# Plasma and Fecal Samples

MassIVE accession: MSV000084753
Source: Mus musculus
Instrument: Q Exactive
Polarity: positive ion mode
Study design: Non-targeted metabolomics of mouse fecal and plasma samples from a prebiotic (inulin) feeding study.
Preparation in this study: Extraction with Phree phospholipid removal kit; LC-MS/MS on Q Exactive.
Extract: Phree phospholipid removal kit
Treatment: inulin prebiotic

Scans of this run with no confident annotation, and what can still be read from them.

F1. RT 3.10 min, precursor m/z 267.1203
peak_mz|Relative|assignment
82.9851|2|
90.9765|3|
95.0861|2|C7H11+
107.0850|2|
109.1013|2|C8H13+
119.0857|7|C9H11+
123.0416|5|C5H8NaO2+
137.0968|3|C9H13O+
145.1008|4|C11H13+
147.1165|3|C11H15+
157.1014|4|
175.1118|3|C12H15O+ (loss of H5NaO4)
175.1481|2|
179.1037|11|C9H16NaO2+ (loss of C3H4O3)
203.1429|9|
209.0786|53|C9H14NaO4+ (loss of C3H6O)
220.9046|4|
221.1137|4|
226.0688|5|
231.1384|4|
248.9000|5|
249.1097|6|C12H18NaO4+ (loss of H2O)
249.1482|3|
267.1202|100|C12H20NaO5+ precursor
Interpretation: Ion formula probably C12H20NaO5+.

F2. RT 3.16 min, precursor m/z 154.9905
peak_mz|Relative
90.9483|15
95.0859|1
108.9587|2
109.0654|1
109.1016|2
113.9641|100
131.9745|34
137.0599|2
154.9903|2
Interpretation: Likely inorganic or metal-containing ion.

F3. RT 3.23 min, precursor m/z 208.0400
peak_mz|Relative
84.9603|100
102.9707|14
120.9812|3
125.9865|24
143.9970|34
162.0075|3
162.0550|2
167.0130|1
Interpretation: Probably not a sample metabolite as such: calcium adduct ion, CaC7H10N3O2+.

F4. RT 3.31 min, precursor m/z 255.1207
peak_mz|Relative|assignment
94.0720|3|
95.0859|3|C7H11+
97.0652|5|C6H9O+
97.1012|3|C7H13+
98.9757|4|
121.1015|3|C9H13+
123.0420|28|C5H8NaO2+
137.0578|12|C6H10NaO2+
158.9964|4|
177.0913|3|C11H13O2+ (loss of H7NaO3)
181.0833|6|C8H14NaO3+ (loss of C3H6O2)
183.9107|3|
195.0994|66|C9H16NaO3+ (loss of C2H4O2)
197.0785|11|C8H14NaO4+ (loss of C3H6O)
208.9620|3|
213.9232|11|
219.9325|3|
227.0607|4|
237.1096|6|C11H18NaO4+ (loss of H2O)
245.7305|3|
246.0367|3|
255.1203|100|C11H20NaO5+ precursor
Interpretation: Ion formula probably C11H20NaO5+.

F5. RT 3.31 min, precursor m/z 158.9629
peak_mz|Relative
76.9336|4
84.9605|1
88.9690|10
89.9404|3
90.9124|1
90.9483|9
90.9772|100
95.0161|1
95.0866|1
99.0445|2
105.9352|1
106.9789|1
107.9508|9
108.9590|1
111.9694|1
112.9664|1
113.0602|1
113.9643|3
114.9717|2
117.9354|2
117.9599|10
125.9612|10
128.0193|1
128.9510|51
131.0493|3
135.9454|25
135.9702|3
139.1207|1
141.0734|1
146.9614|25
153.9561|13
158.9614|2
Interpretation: Likely inorganic or metal-containing ion.

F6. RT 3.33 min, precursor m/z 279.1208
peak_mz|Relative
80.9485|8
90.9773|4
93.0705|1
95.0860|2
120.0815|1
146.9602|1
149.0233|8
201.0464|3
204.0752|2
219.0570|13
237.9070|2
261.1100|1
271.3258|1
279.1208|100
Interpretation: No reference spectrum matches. No confident formula. Neutral losses: H2O to 261.1100. Small ions: 95.0860 C7H11+, 93.0705 C7H9+.

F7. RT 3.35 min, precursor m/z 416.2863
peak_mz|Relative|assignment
89.0603|100|C4H9O2+
133.0861|83|C6H13O3+
177.1124|40|C8H17O4+
221.1394|6|C10H21O5+
294.0240|5|
371.2284|71|C16H35O9+ (loss of C2H7N)
399.8688|5|
416.2849|14|C18H42NO9+ precursor
Interpretation: Likely formula C18H38O9 ([M+NH4]+, ion C18H42NO9+). Class: Organooxygen compounds.
Chance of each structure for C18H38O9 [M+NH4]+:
3,6,9,12,15,18,21,24-octaoxahexacosan-1-ol, CCOCCOCCOCCOCCOCCOCCOCCOCCO (0.40)
other (0.60)

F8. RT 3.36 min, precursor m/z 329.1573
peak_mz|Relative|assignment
80.0239|6|
83.0111|4|C2H4NaO2+
90.9773|3|
95.0473|4|C4H8NaO+
123.0417|21|C5H8NaO2+
125.0211|5|C4H6NaO3+
137.0574|11|C6H10NaO2+
138.0650|5|
181.0838|6|C8H14NaO3+
183.0630|23|C7H12NaO4+
183.0989|3|C8H16NaO3+
193.0830|4|C9H14NaO3+
194.1391|3|
197.0785|56|C8H14NaO4+
208.8841|14|
226.8936|16|
236.8783|7|
254.8881|5|
255.1202|14|C11H20NaO5+ (loss of C3H6O2)
264.8731|33|
282.8834|12|
329.1570|100|C14H26NaO7+ precursor
Interpretation: Ion formula probably C14H26NaO7+. This ion alone may not settle the call.

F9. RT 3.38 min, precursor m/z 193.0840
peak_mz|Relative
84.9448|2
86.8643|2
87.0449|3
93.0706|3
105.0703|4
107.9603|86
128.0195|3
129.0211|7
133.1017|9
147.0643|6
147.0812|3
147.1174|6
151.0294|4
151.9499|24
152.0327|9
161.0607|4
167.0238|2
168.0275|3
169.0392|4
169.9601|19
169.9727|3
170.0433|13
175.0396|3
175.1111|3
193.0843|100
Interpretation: Ion formula C9H14NaO3+; adduct and structure open. This ion alone may not settle the call. Some main peaks are unassigned, so the spectrum may be mixed.

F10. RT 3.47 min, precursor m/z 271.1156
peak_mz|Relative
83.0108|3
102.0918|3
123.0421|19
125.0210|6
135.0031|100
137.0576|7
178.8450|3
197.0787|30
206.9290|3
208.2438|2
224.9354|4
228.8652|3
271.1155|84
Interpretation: Ion formula probably C11H20NaO6+. This ion alone may not settle the call.

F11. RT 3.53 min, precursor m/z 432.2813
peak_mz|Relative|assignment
87.0448|6|C4H7O2+
89.0603|100|C4H9O2+ (piece *CCOCCO)
90.9772|1|
107.0708|2|
131.0706|2|
133.0862|76|C6H13O3+ (piece *CCOCCOCCO)
175.0967|1|
177.1123|22|C8H17O4+ (piece *CCOCCOCCOCCO)
221.1389|4|
239.1497|1|
283.1752|2|
327.2025|2|
371.2284|2|
415.2538|25|C18H39O10+ (loss of NH3)
Interpretation: Likely Nonaethylene glycol, OCCOCCOCCOCCOCCOCCOCCOCCOCCO (C18H38O10, [M+NH4]+). Class: Organooxygen compounds.
Chance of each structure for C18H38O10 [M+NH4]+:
Nonaethylene glycol, OCCOCCOCCOCCOCCOCCOCCOCCOCCO (0.88)
other (0.12)

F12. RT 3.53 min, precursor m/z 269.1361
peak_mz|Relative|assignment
90.9774|4|
123.0420|67|C5H8NaO2+
132.9876|5|
137.0577|3|
138.0658|5|
181.0836|100|C8H14NaO3+ (loss of C4H8O2)
195.0993|4|C9H16NaO3+ (loss of C3H6O2)
211.0938|5|C9H16NaO4+ (loss of C3H6O)
237.1095|3|
269.1361|88|C12H22NaO5+ precursor
Interpretation: Ion formula probably C12H22NaO5+.

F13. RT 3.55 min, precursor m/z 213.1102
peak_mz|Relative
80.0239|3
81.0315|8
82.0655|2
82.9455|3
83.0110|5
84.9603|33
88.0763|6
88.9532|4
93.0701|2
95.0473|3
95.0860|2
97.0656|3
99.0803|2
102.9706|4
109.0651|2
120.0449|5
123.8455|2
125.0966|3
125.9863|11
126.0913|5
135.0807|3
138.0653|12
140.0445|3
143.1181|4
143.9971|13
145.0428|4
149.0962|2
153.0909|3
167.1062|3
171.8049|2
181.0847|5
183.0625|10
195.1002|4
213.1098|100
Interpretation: Ion formula probably C9H18NaO4+. This spectrum alone may not be enough to confirm it.

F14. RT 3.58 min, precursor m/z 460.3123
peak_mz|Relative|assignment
87.0446|8|C4H7O2+
89.0603|100|C4H9O2+
90.9773|5|
94.0615|4|
133.0862|77|C6H13O3+
144.0032|3|
177.1123|29|C8H17O4+
200.0868|4|
221.1379|5|C10H21O5+
233.0607|4|
256.9063|5|
274.9163|6|
324.8940|14|
371.2249|4|
392.8815|5|
415.2541|50|C18H39O10+ (loss of C2H7N)
460.3150|17|C20H46NO10+ precursor
Interpretation: Tentatively PEG-10EO, CCOCCOCCOCCOCCOCCOCCOCCOCCOCCO (C20H42O10, [M+NH4]+).
Chance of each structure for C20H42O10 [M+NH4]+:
PEG-10EO, CCOCCOCCOCCOCCOCCOCCOCCOCCOCCO (0.53)
other (0.47)

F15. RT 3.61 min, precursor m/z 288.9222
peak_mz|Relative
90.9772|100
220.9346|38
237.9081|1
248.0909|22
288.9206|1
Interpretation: Likely inorganic or metal-containing ion.

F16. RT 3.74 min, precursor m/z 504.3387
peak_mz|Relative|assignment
87.0446|6|C4H7O2+
87.1229|1|
89.0603|100|C4H9O2+
102.0919|4|
107.0706|2|
131.0701|3|
133.0861|83|C6H13O3+
177.1124|27|C8H17O4+
221.1391|5|C10H21O5+
239.1484|2|
283.1750|3|
415.2531|2|
459.2803|26|C20H43O11+ (loss of C2H7N)
504.3395|15|C22H50NO11+ precursor
Interpretation: Tentatively CCOCCOCCOCCOCCOCCOCCOCCOCCOCCOCCO (C22H46O11, [M+NH4]+). Class: Organooxygen compounds.
Chance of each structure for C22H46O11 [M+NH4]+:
CCOCCOCCOCCOCCOCCOCCOCCOCCOCCOCCO (0.64)
OCCOCCOCCOCCOCCCCOCCOCCOCCOCCOCCO (0.03)
other (0.33)
